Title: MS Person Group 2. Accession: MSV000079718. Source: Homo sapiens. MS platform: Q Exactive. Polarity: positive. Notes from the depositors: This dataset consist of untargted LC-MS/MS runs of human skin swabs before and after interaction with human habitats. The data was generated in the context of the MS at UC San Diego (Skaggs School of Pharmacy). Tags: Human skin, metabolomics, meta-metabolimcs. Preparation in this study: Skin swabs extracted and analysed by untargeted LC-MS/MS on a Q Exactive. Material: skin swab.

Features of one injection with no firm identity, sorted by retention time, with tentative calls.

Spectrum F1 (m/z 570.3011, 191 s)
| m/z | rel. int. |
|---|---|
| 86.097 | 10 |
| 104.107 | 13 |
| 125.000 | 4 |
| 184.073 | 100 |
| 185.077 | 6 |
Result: Low-mass fragments fit 104.107 C5H14NO+, 86.097 C5H12N+.

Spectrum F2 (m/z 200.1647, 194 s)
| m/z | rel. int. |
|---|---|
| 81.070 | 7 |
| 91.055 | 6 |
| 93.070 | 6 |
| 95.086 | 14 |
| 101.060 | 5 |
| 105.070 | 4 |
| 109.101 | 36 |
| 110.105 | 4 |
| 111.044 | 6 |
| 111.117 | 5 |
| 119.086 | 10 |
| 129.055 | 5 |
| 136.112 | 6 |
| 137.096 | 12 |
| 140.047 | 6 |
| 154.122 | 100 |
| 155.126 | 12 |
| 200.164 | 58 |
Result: Ion C11H22NO2+, likely [M+H]+ of C11H21NO2; structure open.
Peak assignments: 81.070: C6H9+ | 91.055: C7H7+ | 93.070: C7H9+ | 95.086: C7H11+ | 101.060: C5H9O2+ loss of C6H13N | 105.070: C8H9+ loss of C3H13NO2 | 109.101: C8H13+ loss of C3H9NO2 | 111.117: C8H15+ loss of C3H7NO2 | 119.086: C9H11+ loss of C2H11NO2 | 136.112: C9H14N+ loss of C2H8O2 | 137.096: C9H13O+ loss of C2H9NO | 154.122: C9H16NO+ loss of C2H6O | 200.164: C11H22NO2+ precursor

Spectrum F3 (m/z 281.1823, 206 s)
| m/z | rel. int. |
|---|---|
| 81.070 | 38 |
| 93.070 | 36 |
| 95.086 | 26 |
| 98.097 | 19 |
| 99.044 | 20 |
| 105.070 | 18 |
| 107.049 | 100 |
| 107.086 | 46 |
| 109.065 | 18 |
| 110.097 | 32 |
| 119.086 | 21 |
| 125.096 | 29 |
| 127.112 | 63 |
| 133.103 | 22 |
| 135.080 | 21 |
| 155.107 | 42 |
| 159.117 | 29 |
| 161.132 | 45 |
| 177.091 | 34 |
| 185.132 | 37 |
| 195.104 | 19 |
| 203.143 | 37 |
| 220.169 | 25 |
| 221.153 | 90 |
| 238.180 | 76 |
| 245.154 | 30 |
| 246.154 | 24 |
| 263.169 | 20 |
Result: Low-mass fragments fit 110.097 C7H12N+, 99.044 C5H7O2+, 98.097 C6H12N+, 95.086 C7H11+, 81.070 C6H9+.

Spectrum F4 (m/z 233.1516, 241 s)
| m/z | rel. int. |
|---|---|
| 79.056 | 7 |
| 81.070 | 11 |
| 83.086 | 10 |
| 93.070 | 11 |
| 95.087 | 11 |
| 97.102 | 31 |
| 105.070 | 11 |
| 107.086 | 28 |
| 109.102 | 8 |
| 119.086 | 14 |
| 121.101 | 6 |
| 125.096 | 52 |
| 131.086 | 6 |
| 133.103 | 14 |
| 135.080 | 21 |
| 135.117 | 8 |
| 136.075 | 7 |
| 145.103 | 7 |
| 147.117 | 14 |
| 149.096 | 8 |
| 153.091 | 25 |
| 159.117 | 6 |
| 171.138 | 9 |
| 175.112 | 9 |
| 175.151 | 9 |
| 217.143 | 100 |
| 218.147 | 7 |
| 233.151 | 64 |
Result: Ion C13H22NaO2+, likely [M+Na]+ of C13H22O2; structure open. This ion alone may not settle the call.
Peak assignments: 81.070: C6H9+ | 83.086: C6H11+ | 93.070: C7H9+ | 97.102: C7H13+ | 105.070: C8H9+ | 107.086: C8H11+ | 109.102: C8H13+ | 119.086: C9H11+ | 121.101: C9H13+ | 125.096: C8H13O+ | 131.086: C10H11+ | 135.080: C9H11O+ loss of C4H11NaO | 135.117: C10H15+ loss of C3H7NaO2 | 147.117: C11H15+ loss of C2H7NaO2 | 149.096: C10H13O+ loss of C3H9NaO | 153.091: C9H13O2+ loss of C4H9Na | 159.117: C12H15+ loss of CH7NaO2 | 171.138: C10H19O2+ loss of C3H3Na | 233.151: C13H22NaO2+ precursor

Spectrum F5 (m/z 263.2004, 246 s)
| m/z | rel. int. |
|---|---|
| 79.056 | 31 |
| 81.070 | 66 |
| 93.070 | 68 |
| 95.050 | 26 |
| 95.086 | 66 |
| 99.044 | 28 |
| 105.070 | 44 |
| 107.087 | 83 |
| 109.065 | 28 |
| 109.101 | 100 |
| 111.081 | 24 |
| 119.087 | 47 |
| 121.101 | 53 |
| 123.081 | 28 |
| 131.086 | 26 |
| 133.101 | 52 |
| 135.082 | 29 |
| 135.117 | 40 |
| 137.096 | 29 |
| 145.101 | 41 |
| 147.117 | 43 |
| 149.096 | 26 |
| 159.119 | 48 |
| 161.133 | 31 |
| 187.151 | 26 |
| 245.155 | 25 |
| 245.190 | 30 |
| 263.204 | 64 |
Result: Precursor loses H2O to 245.190. Low-mass fragments fit 161.133 C12H17+, 147.117 C11H15+, 145.101 C11H13+, 137.096 C9H13O+, 135.117 C10H15+, 133.101 C10H13+, 131.086 C10H11+, 123.081 C8H11O+, 121.101 C9H13+, 111.081 C7H11O+, 109.101 C8H13+, 109.065 C7H9O+, 105.070 C8H9+, 99.044 C5H7O2+, 95.086 C7H11+, 95.050 C6H7O+, 93.070 C7H9+, 81.070 C6H9+.

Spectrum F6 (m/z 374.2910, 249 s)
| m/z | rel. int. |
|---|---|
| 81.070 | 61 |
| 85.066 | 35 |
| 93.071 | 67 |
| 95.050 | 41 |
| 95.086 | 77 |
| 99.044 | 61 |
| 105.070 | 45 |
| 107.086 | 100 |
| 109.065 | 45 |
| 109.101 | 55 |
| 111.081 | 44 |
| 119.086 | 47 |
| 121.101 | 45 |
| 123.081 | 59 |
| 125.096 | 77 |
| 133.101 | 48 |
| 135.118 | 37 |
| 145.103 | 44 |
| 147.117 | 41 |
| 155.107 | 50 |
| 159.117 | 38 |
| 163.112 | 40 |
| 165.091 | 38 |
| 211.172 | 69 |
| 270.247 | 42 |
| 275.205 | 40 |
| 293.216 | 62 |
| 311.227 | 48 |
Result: Tentative composition C20H40NO5+. The call may need more than this one scan.
Peak assignments: 81.070: C6H9+ | 95.050: C6H7O+ | 95.086: C7H11+ | 99.044: C5H7O2+ | 105.070: C8H9+ | 107.086: C8H11+ | 109.065: C7H9O+ | 109.101: C8H13+ | 111.081: C7H11O+ | 119.086: C9H11+ | 121.101: C9H13+ | 123.081: C8H11O+ | 125.096: C8H13O+ | 133.101: C10H13+ | 147.117: C11H15+ | 155.107: C9H15O2+ | 159.117: C12H15+ | 163.112: C11H15O+ | 165.091: C10H13O2+

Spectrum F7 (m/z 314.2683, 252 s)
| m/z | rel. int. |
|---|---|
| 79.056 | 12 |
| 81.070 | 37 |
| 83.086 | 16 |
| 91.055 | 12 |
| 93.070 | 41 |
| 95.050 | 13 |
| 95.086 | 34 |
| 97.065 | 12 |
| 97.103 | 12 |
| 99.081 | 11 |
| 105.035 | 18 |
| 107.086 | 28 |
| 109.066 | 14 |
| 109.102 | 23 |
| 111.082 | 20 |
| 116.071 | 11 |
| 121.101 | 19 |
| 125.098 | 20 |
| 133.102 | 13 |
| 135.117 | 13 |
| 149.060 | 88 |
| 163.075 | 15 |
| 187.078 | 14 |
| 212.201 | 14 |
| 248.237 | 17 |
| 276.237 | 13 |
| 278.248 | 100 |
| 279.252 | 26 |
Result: Ion C18H36NO3+, likely [M+H]+ of C18H35NO3; structure open.
Peak assignments: 81.070: C6H9+ | 83.086: C6H11+ | 91.055: C7H7+ | 93.070: C7H9+ | 95.050: C6H7O+ | 95.086: C7H11+ | 97.065: C6H9O+ | 99.081: C6H11O+ | 107.086: C8H11+ | 109.102: C8H13+ | 116.071: C5H10NO2+ | 121.101: C9H13+ | 133.102: C10H13+ | 135.117: C10H15+ | 212.201: C13H26NO+ | 248.237: C17H30N+ loss of CH6O3 | 278.248: C18H32NO+ loss of 2 H2O

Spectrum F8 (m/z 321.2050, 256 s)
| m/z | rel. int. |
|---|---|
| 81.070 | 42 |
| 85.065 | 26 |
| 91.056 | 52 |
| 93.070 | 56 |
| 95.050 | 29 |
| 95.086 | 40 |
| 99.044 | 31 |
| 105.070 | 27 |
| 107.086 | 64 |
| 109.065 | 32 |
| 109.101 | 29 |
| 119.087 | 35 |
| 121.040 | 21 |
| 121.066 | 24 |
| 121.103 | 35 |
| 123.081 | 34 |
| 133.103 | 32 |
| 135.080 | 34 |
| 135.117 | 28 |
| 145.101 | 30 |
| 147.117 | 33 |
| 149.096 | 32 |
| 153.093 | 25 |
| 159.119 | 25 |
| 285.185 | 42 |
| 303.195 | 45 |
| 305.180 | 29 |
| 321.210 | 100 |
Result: Precursor loses H2O to 303.195, 2 H2O to 285.185. Low-mass fragments fit 147.117 C11H15+, 145.101 C11H13+, 135.117 C10H15+, 123.081 C8H11O+, 109.101 C8H13+, 109.065 C7H9O+, 107.086 C8H11+, 105.070 C8H9+, 99.044 C5H7O2+, 95.086 C7H11+, 95.050 C6H7O+, 93.070 C7H9+, 85.065 C5H9O+, 81.070 C6H9+.

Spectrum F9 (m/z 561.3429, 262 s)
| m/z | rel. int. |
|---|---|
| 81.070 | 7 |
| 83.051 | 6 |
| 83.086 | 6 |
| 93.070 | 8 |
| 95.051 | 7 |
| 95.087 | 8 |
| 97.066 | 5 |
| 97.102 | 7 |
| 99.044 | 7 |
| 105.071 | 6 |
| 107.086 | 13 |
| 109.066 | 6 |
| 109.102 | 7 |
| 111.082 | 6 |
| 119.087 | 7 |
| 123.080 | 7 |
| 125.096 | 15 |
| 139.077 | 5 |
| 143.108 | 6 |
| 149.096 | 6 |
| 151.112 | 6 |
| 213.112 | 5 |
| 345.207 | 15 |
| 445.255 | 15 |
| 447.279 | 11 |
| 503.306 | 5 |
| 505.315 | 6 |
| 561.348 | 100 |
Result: Low-mass fragments fit 125.096 C8H13O+, 109.102 C8H13+, 107.086 C8H11+, 99.044 C5H7O2+, 97.102 C7H13+, 93.070 C7H9+, 83.086 C6H11+, 81.070 C6H9+.

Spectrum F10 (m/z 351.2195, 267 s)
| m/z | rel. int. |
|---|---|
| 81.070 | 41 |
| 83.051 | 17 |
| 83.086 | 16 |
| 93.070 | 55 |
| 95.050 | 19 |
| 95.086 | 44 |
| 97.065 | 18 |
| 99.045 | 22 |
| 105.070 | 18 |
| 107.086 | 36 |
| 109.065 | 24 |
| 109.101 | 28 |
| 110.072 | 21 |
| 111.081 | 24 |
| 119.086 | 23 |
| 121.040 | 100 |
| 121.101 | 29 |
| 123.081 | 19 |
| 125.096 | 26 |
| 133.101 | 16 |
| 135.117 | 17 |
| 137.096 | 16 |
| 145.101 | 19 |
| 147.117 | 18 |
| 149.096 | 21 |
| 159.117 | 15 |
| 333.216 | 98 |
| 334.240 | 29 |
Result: Low-mass fragments fit 159.117 C12H15+, 147.117 C11H15+, 145.101 C11H13+, 137.096 C9H13O+, 135.117 C10H15+, 133.101 C10H13+, 125.096 C8H13O+, 123.081 C8H11O+, 121.101 C9H13+, 119.086 C9H11+, 111.081 C7H11O+, 109.101 C8H13+, 109.065 C7H9O+, 107.086 C8H11+, 105.070 C8H9+, 99.045 C5H7O2+, 97.065 C6H9O+, 95.086 C7H11+, 95.050 C6H7O+, 93.070 C7H9+, 83.086 C6H11+, 81.070 C6H9+.

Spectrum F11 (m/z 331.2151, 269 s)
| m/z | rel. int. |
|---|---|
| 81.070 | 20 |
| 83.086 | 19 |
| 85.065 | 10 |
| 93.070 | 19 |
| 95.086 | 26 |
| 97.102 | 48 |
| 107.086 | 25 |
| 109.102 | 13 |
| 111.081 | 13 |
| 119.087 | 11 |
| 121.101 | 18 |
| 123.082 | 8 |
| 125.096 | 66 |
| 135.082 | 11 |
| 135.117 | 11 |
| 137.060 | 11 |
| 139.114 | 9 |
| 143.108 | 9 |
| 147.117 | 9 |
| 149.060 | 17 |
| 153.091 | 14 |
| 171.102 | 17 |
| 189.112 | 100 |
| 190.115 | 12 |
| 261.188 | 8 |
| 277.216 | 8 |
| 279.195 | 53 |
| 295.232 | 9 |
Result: Low-mass fragments fit 147.117 C11H15+, 135.117 C10H15+, 121.101 C9H13+, 111.081 C7H11O+, 109.102 C8H13+, 107.086 C8H11+, 97.102 C7H13+, 95.086 C7H11+, 93.070 C7H9+, 85.065 C5H9O+, 83.086 C6H11+, 81.070 C6H9+.

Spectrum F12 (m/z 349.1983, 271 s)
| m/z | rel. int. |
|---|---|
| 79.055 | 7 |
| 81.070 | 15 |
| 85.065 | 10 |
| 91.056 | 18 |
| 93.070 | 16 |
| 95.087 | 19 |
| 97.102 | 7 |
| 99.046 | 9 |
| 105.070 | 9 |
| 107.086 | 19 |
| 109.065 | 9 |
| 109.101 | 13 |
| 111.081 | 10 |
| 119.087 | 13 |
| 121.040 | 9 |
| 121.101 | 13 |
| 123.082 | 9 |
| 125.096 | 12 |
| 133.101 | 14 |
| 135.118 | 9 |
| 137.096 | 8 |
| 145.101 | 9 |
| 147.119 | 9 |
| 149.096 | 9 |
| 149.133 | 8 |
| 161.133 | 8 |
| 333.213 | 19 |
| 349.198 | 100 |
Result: Ion C18H30NaO5+, likely [M+Na]+ of C18H30O5; structure open. This ion alone may not settle the call.
Peak assignments: 79.055: C6H7+ | 81.070: C6H9+ | 85.065: C5H9O+ | 93.070: C7H9+ | 97.102: C7H13+ | 105.070: C8H9+ | 107.086: C8H11+ | 109.065: C7H9O+ | 109.101: C8H13+ | 111.081: C7H11O+ | 121.101: C9H13+ | 125.096: C8H13O+ | 133.101: C10H13+ | 137.096: C9H13O+ | 145.101: C11H13+ | 149.096: C10H13O+ | 149.133: C11H17+ | 161.133: C12H17+ | 349.198: C18H30NaO5+ precursor

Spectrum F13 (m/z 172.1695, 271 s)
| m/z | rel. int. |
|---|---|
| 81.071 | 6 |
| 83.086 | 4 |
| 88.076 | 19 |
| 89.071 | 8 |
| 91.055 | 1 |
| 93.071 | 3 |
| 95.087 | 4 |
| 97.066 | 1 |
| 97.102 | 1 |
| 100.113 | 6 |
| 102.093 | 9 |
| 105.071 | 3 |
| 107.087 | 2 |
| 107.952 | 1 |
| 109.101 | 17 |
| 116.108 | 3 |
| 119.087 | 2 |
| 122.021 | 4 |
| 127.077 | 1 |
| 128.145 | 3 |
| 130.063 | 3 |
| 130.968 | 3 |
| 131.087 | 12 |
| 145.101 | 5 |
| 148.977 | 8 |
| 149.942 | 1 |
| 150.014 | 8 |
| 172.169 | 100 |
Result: Tentative composition C10H22NO+. The call may need more than this one scan.

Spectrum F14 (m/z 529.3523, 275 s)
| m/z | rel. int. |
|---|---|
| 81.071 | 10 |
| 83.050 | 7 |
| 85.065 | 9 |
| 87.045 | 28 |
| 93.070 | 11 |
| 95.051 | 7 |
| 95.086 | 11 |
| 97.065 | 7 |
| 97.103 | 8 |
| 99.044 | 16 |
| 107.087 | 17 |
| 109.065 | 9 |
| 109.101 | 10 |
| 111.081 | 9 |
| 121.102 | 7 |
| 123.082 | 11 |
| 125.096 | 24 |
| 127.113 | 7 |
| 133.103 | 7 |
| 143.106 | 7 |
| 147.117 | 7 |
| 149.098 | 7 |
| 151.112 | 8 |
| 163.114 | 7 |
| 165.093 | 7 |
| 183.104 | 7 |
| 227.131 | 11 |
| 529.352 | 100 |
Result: Low-mass fragments fit 147.117 C11H15+, 121.102 C9H13+, 111.081 C7H11O+, 109.101 C8H13+, 99.044 C5H7O2+, 97.065 C6H9O+, 95.086 C7H11+, 93.070 C7H9+, 87.045 C4H7O2+, 85.065 C5H9O+, 83.050 C5H7O+, 81.071 C6H9+.

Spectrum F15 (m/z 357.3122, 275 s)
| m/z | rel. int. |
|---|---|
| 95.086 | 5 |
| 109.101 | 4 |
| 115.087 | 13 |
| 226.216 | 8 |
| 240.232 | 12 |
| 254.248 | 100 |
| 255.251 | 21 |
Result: Ion C20H41N2O3+, likely [M+H]+ of C20H40N2O3; structure open. Class: Carboxylic acids and derivatives.
Peak assignments: 95.086: C7H11+ | 109.101: C8H13+ | 115.087: C5H11N2O+ | 226.216: C14H28NO+ | 240.232: C15H30NO+ | 254.248: C16H32NO+
Possible structures for C20H40N2O3 [M+H]+ (probability): 30% carboxymethyl-dimethyl-[3-(tridecanoylamino)propyl]azanium, CCCCCCCCCCCCC(=O)NCCC[N+](C)(C)CC(=O)[O-] | 22% 2,5-diaminopentanoic acid pentadecanoic acid, CCCCCCCCCCCCCCC(=O)NC(CCCN)C(=O)O | 3% Lys-C14:0, CCCCCCCCCCCCCC(=O)NC(CCCCN)C(=O)O | 45% none of these

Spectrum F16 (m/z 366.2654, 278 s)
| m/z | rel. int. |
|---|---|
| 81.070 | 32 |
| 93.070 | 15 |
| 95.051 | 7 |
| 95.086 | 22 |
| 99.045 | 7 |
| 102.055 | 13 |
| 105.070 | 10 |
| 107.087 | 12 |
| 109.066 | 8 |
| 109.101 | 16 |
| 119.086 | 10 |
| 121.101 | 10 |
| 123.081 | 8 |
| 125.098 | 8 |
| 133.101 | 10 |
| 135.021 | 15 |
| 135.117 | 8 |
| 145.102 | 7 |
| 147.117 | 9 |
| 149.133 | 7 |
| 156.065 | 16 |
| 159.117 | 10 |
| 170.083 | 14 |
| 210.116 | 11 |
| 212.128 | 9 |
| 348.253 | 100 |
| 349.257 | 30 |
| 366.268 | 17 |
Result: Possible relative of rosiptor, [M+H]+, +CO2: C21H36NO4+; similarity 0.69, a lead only. Tentative formulas, best first: C21H36NO4+ (75% of fragment height). If right, neutral C21H35NO4, [M+H]+. Under C21H36NO4+: assigned ions: 348.253 C21H34NO3+, 212.128 C11H18NO3+, 159.117 C12H15+, 156.065 C7H10NO3+, 149.133 C11H17+, 147.117 C11H15+, 145.102 C11H13+, 135.117 C10H15+, 133.101 C10H13+, 123.081 C8H11O+, 121.101 C9H13+, 119.086 C9H11+, 109.101 C8H13+, 105.070 C8H9+, 102.055 C4H8NO2+, 99.045 C5H7O2+, 95.086 C7H11+, 93.070 C7H9+, 81.070 C6H9+.

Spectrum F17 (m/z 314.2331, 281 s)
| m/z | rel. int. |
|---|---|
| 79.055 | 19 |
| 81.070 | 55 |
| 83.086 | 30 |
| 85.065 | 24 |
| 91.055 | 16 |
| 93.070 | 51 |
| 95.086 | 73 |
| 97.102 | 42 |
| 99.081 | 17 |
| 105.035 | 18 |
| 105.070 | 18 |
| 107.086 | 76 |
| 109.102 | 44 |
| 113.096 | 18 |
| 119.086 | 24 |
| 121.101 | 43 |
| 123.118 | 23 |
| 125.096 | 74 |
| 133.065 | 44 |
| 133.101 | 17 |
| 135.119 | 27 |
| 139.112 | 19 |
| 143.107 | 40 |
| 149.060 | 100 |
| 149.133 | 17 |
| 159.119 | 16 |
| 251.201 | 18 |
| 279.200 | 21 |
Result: Ion C17H32NO4+, likely [M+NH4]+ of C17H28O4; structure open.
Peak assignments: 79.055: C6H7+ | 81.070: C6H9+ | 83.086: C6H11+ | 85.065: C5H9O+ | 91.055: C7H7+ | 93.070: C7H9+ | 95.086: C7H11+ | 97.102: C7H13+ | 99.081: C6H11O+ | 105.070: C8H9+ | 107.086: C8H11+ | 109.102: C8H13+ | 113.096: C7H13O+ | 119.086: C9H11+ | 121.101: C9H13+ | 125.096: C8H13O+ | 133.065: C9H9O+ | 133.101: C10H13+ | 139.112: C9H15O+ | 143.107: C8H15O2+ | 149.060: C9H9O2+ | 149.133: C11H17+ | 251.201: C16H27O2+ loss of CH5NO2

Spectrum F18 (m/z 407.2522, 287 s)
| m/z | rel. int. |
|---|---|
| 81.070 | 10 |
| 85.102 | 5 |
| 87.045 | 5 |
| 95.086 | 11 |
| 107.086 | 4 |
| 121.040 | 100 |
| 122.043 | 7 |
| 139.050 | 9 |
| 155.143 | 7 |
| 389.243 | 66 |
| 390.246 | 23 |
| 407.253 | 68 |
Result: Tentative formulas, best first: C22H35N2O5+ (85% of fragment height). Precursor loses H2O to 389.243. Low-mass fragments fit 139.050 C6H7N2O2+, 95.086 C7H11+, 87.045 C4H7O2+, 81.070 C6H9+.

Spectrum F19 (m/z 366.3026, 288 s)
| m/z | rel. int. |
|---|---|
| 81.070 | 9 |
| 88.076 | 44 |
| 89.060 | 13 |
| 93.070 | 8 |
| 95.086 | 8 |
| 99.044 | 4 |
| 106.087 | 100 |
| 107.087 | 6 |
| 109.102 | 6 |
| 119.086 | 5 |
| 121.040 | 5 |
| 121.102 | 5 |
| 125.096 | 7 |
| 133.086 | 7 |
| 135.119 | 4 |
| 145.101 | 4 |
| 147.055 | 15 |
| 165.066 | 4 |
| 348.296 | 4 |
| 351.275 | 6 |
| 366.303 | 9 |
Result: Tentative composition C22H40NO3+.
Peak assignments: 81.070: C6H9+ | 88.076: C4H10NO+ | 93.070: C7H9+ | 95.086: C7H11+ | 99.044: C5H7O2+ | 106.087: C4H12NO2+ | 109.102: C8H13+ | 119.086: C9H11+ | 121.102: C9H13+ | 125.096: C8H13O+ | 145.101: C11H13+ | 366.303: C22H40NO3+ precursor
